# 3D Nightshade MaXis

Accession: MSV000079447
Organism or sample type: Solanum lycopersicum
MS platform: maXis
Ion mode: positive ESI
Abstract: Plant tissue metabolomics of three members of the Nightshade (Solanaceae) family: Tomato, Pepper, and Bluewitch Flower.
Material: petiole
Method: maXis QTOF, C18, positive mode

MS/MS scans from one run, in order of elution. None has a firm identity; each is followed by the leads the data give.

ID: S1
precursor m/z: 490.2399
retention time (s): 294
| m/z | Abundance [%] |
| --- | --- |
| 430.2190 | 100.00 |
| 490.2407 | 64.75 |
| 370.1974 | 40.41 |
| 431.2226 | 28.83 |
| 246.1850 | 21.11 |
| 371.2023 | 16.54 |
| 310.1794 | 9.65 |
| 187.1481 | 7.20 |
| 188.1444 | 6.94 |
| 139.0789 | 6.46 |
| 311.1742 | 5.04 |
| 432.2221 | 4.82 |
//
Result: Likely formula C24H37NO8 ([M+Na]+, ion C24H37NNaO8+).
Annotated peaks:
490.2407 C24H37NNaO8+ precursor
430.2190 C22H33NNaO6+
310.1794 C18H25NNaO2+
188.1444 C13H18N+

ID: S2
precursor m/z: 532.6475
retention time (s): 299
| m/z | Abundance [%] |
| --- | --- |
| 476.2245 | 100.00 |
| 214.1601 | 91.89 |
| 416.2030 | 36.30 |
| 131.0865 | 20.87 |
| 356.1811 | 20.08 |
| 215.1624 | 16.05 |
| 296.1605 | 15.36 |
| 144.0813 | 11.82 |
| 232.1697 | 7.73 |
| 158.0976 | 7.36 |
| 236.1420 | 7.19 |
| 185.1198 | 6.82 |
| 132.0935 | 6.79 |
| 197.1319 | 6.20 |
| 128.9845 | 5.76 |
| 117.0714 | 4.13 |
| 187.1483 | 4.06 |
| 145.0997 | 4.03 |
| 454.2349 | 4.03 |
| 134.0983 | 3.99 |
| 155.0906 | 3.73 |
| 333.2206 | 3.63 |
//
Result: Small ions: 158.0976 C11H12N+, 131.0865 C10H11+. Formula: undetermined. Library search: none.

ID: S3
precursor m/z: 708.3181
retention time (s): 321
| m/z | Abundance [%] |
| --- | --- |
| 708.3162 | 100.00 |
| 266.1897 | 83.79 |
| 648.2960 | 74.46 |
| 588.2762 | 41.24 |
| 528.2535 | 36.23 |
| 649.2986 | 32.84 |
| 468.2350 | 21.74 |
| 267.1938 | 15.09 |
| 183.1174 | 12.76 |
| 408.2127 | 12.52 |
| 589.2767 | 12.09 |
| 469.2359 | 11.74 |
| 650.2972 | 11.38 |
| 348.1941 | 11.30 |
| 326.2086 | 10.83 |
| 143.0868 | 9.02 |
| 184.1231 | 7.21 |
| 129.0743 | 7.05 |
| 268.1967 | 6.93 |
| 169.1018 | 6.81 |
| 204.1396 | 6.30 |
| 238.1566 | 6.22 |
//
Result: Mass differences fit C2H4O2 to 648.2960, C6H12O6 to 528.2535. Small ions: 143.0868 C11H11+. Formula: undetermined. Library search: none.

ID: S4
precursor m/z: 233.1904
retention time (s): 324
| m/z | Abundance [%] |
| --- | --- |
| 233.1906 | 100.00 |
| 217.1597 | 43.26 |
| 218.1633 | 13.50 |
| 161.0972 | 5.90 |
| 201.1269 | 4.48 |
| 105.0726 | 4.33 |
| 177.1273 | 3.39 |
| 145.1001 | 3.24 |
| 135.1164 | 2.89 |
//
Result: Likely formula C16H24O ([M+H]+, ion C16H25O+).
Annotated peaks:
233.1906 C16H25O+ precursor
217.1597 C15H21O+
177.1273 C12H17O+
161.0972 C11H13O+
135.1164 C10H15+

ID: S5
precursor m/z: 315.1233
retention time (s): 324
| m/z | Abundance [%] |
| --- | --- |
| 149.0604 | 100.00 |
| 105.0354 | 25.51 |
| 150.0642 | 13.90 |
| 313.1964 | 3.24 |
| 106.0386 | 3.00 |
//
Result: Likely Diethylene glycol dibenzoate, O=C(OCCOCCOC(=O)c1ccccc1)c1ccccc1 (C18H18O5, [M+H]+).
Chance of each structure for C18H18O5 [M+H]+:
Diethylene glycol dibenzoate, O=C(OCCOCCOC(=O)c1ccccc1)c1ccccc1 0.84
none of these 0.16
Annotated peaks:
149.0604 C9H9O2+ (piece *CCOC(=O)c1ccccc1)
105.0354 C7H5O+ benzoyl

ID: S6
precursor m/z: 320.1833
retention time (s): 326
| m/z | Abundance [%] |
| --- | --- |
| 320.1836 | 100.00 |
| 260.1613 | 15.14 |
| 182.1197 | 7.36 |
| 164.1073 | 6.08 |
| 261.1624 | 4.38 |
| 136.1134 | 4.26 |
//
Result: Ion formula probably C16H27NNaO4+.
Annotated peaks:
320.1836 C16H27NNaO4+ precursor
260.1613 C14H23NNaO2+
182.1197 C10H16NO2+
164.1073 C10H14NO+
136.1134 C9H14N+

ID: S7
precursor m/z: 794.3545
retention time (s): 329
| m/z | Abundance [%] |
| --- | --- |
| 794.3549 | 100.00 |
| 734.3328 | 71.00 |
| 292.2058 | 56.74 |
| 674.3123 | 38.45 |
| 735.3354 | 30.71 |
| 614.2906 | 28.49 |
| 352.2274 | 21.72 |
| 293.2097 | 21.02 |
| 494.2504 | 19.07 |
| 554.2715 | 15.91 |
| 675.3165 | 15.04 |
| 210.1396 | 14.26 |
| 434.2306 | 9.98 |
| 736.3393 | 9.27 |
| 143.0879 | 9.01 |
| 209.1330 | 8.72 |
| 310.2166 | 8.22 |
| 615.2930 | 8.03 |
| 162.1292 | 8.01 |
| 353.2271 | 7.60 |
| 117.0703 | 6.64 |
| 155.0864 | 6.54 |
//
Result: Mass differences fit C2H4O2 to 734.3328, C6H12O6 to 614.2906. Small ions: 162.1292 C11H16N+. Formula: undetermined. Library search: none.

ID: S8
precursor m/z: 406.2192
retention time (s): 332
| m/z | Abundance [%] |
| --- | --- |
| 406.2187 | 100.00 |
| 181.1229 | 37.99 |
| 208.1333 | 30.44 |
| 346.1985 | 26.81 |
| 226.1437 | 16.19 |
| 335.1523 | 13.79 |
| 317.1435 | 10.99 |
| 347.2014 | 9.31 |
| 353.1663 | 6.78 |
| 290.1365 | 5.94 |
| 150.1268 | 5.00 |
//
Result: Ion formula probably C20H33NNaO6+.
Annotated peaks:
406.2187 C20H33NNaO6+ precursor
346.1985 C18H29NNaO4+
290.1365 C14H21NNaO4+
181.1229 C11H17O2+

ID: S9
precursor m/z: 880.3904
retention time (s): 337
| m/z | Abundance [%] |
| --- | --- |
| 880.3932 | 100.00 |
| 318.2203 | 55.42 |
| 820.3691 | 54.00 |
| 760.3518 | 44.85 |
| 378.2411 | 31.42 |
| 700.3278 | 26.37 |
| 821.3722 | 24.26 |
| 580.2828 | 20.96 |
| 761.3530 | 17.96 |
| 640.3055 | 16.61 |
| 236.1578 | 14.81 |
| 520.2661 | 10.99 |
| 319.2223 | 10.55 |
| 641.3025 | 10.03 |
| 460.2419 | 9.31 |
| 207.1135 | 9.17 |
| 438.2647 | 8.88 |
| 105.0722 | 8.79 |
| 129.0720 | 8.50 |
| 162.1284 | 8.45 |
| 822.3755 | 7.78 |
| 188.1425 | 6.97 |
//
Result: Mass differences fit C2H4O2 to 820.3691, C6H12O6 to 700.3278. Formula: undetermined. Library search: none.

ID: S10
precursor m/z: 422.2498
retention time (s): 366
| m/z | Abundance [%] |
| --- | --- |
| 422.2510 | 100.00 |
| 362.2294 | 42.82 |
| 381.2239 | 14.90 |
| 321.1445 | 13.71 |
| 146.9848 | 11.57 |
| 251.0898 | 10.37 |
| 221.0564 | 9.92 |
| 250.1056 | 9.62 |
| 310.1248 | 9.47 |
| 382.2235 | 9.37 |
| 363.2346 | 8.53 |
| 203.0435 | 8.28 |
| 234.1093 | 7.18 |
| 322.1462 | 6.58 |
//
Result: Mass differences fit C2H4O2 to 362.2294. Formula candidates: C18H36N3O8+, score 0.10. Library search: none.

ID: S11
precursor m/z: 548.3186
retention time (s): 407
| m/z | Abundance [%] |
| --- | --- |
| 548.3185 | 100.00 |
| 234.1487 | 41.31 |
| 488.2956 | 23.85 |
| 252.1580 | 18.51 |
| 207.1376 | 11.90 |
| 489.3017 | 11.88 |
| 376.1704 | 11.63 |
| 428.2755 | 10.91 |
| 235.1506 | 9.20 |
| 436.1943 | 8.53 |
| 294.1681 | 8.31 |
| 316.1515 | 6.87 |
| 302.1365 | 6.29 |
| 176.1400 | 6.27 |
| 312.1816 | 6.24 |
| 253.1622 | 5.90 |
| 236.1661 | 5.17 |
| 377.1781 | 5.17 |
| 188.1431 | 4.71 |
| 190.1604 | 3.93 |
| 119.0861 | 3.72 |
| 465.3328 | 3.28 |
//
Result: Likely formula C28H47NO8 ([M+Na]+, ion C28H47NNaO8+). A better scan would help confirm this.
Annotated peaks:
548.3185 C28H47NNaO8+ precursor
488.2956 C26H43NNaO6+
436.1943 C20H31NNaO8+
316.1515 C16H23NNaO4+
302.1365 C15H21NNaO4+
294.1681 C14H25NNaO4+
236.1661 C14H22NO2+
190.1604 C13H20N+
176.1400 C10H19NNa+
119.0861 C9H11+

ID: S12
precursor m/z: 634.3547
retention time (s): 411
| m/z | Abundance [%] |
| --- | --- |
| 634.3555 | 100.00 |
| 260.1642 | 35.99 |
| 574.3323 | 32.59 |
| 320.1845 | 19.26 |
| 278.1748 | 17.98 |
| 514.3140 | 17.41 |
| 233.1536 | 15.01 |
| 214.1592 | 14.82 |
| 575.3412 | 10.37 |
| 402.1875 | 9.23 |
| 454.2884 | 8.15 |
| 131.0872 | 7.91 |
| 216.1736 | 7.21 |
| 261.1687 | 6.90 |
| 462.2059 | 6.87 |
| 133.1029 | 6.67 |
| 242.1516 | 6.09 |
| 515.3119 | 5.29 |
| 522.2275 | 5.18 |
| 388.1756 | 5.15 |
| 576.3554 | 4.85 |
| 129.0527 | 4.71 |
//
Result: Ion formula probably C32H53NNaO10+.
Annotated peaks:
634.3555 C32H53NNaO10+ precursor
574.3323 C30H49NNaO8+
388.1756 C19H27NNaO6+
242.1516 C14H21NNaO+
133.1029 C10H13+
131.0872 C10H11+
129.0527 C4H10NaO3+

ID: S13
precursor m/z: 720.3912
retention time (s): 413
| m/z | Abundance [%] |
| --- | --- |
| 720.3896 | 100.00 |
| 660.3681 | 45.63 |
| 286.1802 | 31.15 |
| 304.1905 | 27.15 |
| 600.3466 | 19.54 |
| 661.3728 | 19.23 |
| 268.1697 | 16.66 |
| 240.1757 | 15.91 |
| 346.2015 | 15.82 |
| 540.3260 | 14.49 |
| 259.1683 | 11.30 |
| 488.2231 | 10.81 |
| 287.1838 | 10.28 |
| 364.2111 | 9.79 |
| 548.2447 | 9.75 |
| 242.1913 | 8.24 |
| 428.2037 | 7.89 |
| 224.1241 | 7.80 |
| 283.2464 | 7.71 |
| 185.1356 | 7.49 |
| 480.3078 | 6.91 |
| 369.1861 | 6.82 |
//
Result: Mass differences fit C2H4O2 to 660.3681, C6H12O6 to 540.3260. Formula candidates: C45H54NO7+, score 0.10. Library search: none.

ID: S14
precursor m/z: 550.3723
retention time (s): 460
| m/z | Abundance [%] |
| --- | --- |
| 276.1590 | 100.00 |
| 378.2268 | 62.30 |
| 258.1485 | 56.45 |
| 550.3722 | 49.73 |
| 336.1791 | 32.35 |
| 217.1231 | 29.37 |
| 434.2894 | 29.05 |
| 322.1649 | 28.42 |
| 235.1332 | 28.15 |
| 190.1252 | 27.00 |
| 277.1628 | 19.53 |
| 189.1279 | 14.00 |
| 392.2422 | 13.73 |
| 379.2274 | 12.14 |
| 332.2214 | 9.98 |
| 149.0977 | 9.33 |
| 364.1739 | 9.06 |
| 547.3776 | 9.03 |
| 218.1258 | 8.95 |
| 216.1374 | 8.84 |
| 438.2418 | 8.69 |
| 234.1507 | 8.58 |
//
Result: Formula candidates: C31H52NO7+, score 0.58. Under C31H52NO7+: fragments: 434.2894 C25H40NO5+, 392.2422 C22H34NO5+, 378.2268 C21H32NO5+, 364.1739 C19H26NO6+, 336.1791 C18H26NO5+, 322.1649 C17H24NO5+, 276.1590 C16H22NO3+, 258.1485 C16H20NO2+, 235.1332 C14H19O3+, 234.1507 C14H20NO2+, 217.1231 C14H17O2+, 190.1252 C12H16NO+, 189.1279 C13H17O+, 149.0977 C10H13O+. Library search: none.

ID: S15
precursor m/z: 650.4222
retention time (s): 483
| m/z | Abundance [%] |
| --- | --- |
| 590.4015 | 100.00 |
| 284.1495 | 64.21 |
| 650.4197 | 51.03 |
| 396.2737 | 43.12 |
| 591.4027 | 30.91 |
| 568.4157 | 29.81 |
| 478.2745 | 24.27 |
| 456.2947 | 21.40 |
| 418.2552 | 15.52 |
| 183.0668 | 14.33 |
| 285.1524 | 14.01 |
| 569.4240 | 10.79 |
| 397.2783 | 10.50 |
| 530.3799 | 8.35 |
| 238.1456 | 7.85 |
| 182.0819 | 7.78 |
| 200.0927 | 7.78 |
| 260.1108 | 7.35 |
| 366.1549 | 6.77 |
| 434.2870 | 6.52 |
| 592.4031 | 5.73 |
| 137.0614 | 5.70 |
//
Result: Likely formula C34H61NO9 ([M+Na]+, ion C34H61NNaO9+).
Annotated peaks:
650.4197 C34H61NNaO9+ precursor
590.4015 C32H57NNaO7+
568.4157 C30H59NNaO7+
530.3799 C30H53NNaO5+
434.2870 C23H41NNaO5+
366.1549 C16H25NNaO7+
238.1456 C13H20NO3+
200.0927 C9H14NO4+
183.0668 C9H11O4+
182.0819 C9H12NO3+
137.0614 C8H9O2+

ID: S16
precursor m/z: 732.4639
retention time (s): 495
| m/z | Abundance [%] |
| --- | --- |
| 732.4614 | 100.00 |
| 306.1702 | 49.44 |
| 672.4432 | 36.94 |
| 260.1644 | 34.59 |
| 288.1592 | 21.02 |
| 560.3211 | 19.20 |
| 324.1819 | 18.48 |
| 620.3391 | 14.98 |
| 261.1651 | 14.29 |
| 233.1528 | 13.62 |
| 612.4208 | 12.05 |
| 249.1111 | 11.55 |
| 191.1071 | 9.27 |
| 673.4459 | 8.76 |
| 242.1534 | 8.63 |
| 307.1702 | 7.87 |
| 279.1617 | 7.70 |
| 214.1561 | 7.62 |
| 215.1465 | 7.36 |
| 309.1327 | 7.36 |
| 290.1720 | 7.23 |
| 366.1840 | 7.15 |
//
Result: Mass differences fit C2H4O2 to 672.4432. Formula candidates: C41H67NO8P+, score 0.12. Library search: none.

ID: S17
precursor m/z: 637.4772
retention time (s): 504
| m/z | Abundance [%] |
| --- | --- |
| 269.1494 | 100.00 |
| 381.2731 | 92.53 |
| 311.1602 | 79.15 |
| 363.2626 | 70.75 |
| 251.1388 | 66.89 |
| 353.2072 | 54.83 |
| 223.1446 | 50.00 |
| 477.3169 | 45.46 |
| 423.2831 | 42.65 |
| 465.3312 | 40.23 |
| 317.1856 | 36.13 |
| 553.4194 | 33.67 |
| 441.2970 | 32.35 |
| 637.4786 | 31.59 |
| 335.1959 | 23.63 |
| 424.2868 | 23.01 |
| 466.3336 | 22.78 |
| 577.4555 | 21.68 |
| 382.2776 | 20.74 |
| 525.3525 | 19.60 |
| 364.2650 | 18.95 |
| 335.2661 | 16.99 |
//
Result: Mass differences fit C2H4O2 to 577.4555. Formula candidates: C36H65N2O7+, score 0.09. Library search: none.
